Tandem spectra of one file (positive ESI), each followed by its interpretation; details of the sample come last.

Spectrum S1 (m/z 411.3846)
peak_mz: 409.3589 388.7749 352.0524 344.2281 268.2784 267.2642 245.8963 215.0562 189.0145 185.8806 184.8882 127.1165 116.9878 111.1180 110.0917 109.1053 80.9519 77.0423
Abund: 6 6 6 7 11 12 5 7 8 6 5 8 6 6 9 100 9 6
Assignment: Composition C26H51O3+; not identified further. This scan alone may not settle the call. Much of the strong signal is not assigned to this ion. RT = 8.2 min

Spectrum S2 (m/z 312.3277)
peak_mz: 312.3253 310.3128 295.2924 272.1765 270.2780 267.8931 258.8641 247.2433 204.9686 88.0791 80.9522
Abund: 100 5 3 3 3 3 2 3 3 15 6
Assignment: Ion formula probably C20H42NO+. This scan alone may not settle the call. RT = 7.9 min

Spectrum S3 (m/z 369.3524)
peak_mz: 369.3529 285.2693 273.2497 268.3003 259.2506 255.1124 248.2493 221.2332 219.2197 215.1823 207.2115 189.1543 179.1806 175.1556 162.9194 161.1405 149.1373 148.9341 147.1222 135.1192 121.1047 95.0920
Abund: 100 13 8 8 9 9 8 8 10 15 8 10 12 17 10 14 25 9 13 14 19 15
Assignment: Composition C27H45+; not identified further. This scan alone may not settle the call. Much of the strong signal is not assigned to this ion. RT = 7.8 min

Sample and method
Organism: Homo sapiens
MS platform: impact
Preparation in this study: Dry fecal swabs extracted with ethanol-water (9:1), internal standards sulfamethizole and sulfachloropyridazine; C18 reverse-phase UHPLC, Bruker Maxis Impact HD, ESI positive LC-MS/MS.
Time: day 12
Method: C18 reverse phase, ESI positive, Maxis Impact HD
Material: feces
Extract: ethanol-water (9:1)
Clinical group: healthy
Dataset: Malawi Legume Study
Keywords: Stool, metabolomics
Repository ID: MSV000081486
